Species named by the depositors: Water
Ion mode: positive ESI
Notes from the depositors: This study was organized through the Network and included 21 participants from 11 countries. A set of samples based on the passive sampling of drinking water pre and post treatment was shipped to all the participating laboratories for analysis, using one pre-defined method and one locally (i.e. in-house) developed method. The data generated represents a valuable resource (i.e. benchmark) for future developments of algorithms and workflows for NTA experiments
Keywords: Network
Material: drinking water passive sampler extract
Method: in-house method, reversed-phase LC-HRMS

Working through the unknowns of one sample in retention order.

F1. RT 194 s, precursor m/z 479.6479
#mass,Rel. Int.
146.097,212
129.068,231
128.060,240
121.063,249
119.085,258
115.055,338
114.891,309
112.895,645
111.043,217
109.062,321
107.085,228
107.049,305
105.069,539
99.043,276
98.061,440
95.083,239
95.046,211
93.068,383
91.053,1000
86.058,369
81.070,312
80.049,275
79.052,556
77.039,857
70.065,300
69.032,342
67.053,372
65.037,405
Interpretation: Fragments with one fitting formula: 115.055 C9H7+, 107.049 C7H7O+, 81.070 C6H9+, 77.039 C6H5+, 70.065 C4H8N+. Possible markers: 70.065 (proline immonium).

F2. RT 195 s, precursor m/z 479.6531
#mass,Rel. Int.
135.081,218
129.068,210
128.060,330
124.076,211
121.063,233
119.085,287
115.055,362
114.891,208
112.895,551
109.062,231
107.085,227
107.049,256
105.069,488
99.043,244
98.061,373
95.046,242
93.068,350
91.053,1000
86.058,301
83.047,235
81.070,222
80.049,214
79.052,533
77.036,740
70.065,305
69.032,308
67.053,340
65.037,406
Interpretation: Fragments with one fitting formula: 135.081 C9H11O+, 124.076 C7H10NO+, 115.055 C9H7+, 107.049 C7H7O+, 81.070 C6H9+, 70.065 C4H8N+. Possible markers: 70.065 (proline immonium).

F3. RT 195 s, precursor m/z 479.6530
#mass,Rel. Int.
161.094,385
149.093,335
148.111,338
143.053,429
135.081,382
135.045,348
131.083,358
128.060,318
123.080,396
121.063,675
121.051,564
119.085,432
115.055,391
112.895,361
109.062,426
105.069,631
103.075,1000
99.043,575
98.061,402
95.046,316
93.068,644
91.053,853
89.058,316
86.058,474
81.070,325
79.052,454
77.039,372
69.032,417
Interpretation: Fragments with one fitting formula: 135.081 C9H11O+, 123.080 C8H11O+, 121.051 C5H5N4+, 115.055 C9H7+, 103.075 C5H11O2+, 81.070 C6H9+, 77.039 C6H5+.

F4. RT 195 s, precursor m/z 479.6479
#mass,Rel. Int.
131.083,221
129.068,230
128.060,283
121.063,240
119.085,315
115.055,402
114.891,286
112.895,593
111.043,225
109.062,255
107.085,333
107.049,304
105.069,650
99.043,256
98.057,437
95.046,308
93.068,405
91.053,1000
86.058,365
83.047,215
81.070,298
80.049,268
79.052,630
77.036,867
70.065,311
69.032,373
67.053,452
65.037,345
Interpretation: Fragments with one fitting formula: 115.055 C9H7+, 107.049 C7H7O+, 81.070 C6H9+, 70.065 C4H8N+. Possible markers: 70.065 (proline immonium).

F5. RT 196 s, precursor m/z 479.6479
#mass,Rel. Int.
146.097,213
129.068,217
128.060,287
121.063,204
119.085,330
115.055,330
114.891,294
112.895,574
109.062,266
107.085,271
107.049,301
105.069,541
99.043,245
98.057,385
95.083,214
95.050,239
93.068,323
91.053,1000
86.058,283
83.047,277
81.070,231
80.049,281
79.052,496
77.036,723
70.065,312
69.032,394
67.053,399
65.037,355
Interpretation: Fragments with one fitting formula: 115.055 C9H7+, 107.049 C7H7O+, 81.070 C6H9+, 70.065 C4H8N+. Possible markers: 70.065 (proline immonium).

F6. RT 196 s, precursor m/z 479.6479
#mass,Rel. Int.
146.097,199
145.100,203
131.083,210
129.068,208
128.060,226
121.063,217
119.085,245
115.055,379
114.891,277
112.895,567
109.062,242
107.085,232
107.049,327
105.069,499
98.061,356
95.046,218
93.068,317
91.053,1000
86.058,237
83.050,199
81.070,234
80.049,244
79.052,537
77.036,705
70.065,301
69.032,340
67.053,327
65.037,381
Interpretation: Fragments with one fitting formula: 115.055 C9H7+, 107.049 C7H7O+, 98.061 C5H8NO+, 81.070 C6H9+, 70.065 C4H8N+. Possible markers: 70.065 (proline immonium).

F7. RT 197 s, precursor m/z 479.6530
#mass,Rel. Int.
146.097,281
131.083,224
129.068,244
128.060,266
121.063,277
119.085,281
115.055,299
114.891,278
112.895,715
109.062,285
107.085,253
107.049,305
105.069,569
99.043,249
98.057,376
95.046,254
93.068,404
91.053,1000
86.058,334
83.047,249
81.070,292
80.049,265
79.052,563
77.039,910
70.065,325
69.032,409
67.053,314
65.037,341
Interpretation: Fragments with one fitting formula: 115.055 C9H7+, 107.049 C7H7O+, 81.070 C6H9+, 77.039 C6H5+, 70.065 C4H8N+. Possible markers: 70.065 (proline immonium).

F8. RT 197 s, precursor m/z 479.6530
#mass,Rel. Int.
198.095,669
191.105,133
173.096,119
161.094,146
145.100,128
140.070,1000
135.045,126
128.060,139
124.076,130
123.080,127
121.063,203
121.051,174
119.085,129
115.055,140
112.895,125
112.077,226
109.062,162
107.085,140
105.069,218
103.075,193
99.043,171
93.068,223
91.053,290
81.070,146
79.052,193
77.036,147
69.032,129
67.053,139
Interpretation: Fragments with one fitting formula: 124.076 C7H10NO+, 123.080 C8H11O+, 121.051 C5H5N4+, 115.055 C9H7+, 103.075 C5H11O2+, 81.070 C6H9+.

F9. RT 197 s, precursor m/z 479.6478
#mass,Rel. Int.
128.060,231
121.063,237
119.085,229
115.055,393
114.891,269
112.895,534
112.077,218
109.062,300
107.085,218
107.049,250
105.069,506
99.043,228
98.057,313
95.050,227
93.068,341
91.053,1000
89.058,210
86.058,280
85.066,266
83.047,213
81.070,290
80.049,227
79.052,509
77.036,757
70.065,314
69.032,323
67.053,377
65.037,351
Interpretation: Fragments with one fitting formula: 115.055 C9H7+, 107.049 C7H7O+, 81.070 C6H9+, 70.065 C4H8N+. Possible markers: 70.065 (proline immonium).

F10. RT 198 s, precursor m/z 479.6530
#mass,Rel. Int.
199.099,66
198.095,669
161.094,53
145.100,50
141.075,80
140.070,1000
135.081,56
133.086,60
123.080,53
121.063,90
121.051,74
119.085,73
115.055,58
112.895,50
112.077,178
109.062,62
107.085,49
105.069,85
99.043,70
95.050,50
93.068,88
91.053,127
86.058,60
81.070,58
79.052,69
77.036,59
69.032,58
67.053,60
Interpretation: Fragments with one fitting formula: 135.081 C9H11O+, 133.086 C6H13O3+, 123.080 C8H11O+, 121.051 C5H5N4+, 115.055 C9H7+, 81.070 C6H9+.

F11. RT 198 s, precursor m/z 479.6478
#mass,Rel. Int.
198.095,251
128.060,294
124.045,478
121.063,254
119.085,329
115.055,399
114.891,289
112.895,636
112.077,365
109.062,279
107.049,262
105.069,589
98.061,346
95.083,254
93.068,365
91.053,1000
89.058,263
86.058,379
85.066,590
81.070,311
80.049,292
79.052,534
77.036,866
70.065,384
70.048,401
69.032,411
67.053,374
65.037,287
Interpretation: Fragments with one fitting formula: 115.055 C9H7+, 107.049 C7H7O+, 98.061 C5H8NO+, 81.070 C6H9+, 70.065 C4H8N+. Possible markers: 70.065 (proline immonium).

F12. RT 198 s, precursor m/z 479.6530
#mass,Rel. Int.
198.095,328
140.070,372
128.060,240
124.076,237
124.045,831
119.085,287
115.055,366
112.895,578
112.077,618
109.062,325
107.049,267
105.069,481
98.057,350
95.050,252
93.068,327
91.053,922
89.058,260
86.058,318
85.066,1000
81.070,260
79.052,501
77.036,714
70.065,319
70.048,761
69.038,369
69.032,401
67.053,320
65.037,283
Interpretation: Fragments with one fitting formula: 124.076 C7H10NO+, 115.055 C9H7+, 107.049 C7H7O+, 81.070 C6H9+, 70.065 C4H8N+. Possible markers: 70.065 (proline immonium).

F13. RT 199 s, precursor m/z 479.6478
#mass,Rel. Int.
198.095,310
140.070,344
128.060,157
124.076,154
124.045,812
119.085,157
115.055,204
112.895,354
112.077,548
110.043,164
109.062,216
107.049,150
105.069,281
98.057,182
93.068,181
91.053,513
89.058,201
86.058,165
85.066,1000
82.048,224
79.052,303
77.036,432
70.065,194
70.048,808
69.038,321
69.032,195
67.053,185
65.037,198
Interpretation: Fragments with one fitting formula: 124.076 C7H10NO+, 115.055 C9H7+, 107.049 C7H7O+, 70.065 C4H8N+. Possible markers: 70.065 (proline immonium).

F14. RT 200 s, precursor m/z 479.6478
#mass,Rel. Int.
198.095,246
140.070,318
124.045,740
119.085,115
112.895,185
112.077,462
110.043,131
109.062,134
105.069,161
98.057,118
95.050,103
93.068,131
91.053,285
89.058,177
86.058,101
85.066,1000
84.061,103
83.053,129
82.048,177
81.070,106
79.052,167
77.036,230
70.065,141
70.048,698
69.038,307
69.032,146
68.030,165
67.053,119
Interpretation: Fragments with one fitting formula: 81.070 C6H9+, 70.065 C4H8N+.

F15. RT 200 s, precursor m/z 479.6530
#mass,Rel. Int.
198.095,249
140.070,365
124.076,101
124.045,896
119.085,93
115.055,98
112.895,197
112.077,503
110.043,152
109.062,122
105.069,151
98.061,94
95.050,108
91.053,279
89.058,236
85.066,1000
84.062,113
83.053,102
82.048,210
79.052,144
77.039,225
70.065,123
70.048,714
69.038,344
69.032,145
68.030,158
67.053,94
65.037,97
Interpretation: Fragments with one fitting formula: 124.076 C7H10NO+, 115.055 C9H7+, 98.061 C5H8NO+, 77.039 C6H5+, 70.065 C4H8N+.

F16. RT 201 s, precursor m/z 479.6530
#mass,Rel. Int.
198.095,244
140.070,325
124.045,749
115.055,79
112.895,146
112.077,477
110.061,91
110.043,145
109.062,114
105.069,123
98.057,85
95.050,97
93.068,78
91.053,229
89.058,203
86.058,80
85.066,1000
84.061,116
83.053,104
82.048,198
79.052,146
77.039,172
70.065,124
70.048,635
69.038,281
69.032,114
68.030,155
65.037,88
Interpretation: Fragments with one fitting formula: 115.055 C9H7+, 77.039 C6H5+, 70.065 C4H8N+.

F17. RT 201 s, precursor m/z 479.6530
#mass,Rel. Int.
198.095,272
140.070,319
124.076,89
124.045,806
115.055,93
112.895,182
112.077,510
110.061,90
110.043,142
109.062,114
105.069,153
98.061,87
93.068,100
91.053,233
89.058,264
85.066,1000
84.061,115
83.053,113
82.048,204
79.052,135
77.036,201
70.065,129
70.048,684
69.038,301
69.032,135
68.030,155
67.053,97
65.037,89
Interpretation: Fragments with one fitting formula: 124.076 C7H10NO+, 115.055 C9H7+, 98.061 C5H8NO+, 70.065 C4H8N+.

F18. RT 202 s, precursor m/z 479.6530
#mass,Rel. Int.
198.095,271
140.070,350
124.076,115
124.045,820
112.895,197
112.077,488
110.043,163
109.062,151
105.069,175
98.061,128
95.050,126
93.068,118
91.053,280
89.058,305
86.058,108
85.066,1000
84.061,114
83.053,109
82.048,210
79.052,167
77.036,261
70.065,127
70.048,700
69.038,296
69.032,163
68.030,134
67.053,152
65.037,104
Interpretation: Fragments with one fitting formula: 124.076 C7H10NO+, 98.061 C5H8NO+, 70.065 C4H8N+.

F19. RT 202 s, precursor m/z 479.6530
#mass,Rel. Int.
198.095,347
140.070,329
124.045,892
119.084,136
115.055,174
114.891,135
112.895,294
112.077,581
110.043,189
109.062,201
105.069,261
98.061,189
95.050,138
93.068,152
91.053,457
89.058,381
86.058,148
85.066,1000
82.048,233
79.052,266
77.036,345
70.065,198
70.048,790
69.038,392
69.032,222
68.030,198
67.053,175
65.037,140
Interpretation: Fragments with one fitting formula: 115.055 C9H7+, 98.061 C5H8NO+, 70.065 C4H8N+. Possible markers: 70.065 (proline immonium).
